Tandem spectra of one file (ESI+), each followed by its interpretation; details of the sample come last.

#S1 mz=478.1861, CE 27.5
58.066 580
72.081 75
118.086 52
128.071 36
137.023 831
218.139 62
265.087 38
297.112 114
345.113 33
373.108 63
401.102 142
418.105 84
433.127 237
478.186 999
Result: Neutral losses: C2H7N to 433.127. Low-mass fragments fit 118.086 C5H12NO2+, 72.081 C4H10N+.

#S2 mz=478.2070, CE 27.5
58.066 425 [C3H8N+]
85.029 37 [C4H5O2+]
107.050 227 [C7H7O+]
121.066 30 [C8H9O+]
137.060 23 [C8H9O2+]
139.040 25 [C7H7O3+]
145.065 31 [C10H9O+]
159.045 36 [C10H7O2+]
175.077 24
177.056 38 [C10H9O3+]
192.102 32 [C11H14NO2+]
269.118 36 [C17H17O3+]
271.096 96 [C16H15O4+]
316.118 21
316.154 525 [C18H22NO4+]
478.210 999 [precursor]
Result: Tentative composition C24H32NO9+. Confidence 0.64.

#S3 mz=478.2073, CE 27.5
58.066 46 [C3H8N+]
69.034 44 [C4H5O+]
85.029 83 [C4H5O2+]
99.044 38 [C5H7O2+]
107.050 79 [C7H7O+]
121.065 27
123.044 199 [C7H7O2+]
133.061 29
137.060 70 [C8H9O2+]
143.049 59 [C10H7O+]
161.060 35 [C10H9O2+]
175.075 167 [C11H11O2+]
178.087 34
192.102 868 [C11H14NO2+]
253.085 54 [C16H13O3+]
273.113 35 [C16H17O4+]
285.112 150 [C17H17O4+]
316.154 385 [C18H22NO4+]
478.207 999 [precursor]
Result: Tentatively COc1cc2c(cc1OC1OC(CO)C(O)C(O)C1O)C(Cc1ccc(O)c(O)c1)N(C)CC2 or a related isomer (C24H31NO9, [M+H]+). Likely class: Isoquinolines and derivatives. Confidence 0.52.
Chance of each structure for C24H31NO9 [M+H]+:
- COc1cc2c(cc1OC1OC(CO)C(O)C(O)C1O)C(Cc1ccc(O)c(O)c1)N(C)CC2: 0.07
- COc1cc2c(cc1O)C(Cc1ccc(OC3OC(CO)C(O)C(O)C3O)c(O)c1)N(C)CC2 (in silico): 0.05
- COc1cc2c(cc1O)CCN(C)C2Cc1ccc(OC2OC(CO)C(O)C(O)C2O)c(O)c1 (in silico): 0.04
- COc1cc2c(cc1O)C(Cc1ccc(O)c(OC3OC(CO)C(O)C(O)C3O)c1)N(C)CC2 (in silico): 0.03
- other: 0.81

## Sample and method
Study organism: Coptis chinensis
MS platform: Q Exactive
Project: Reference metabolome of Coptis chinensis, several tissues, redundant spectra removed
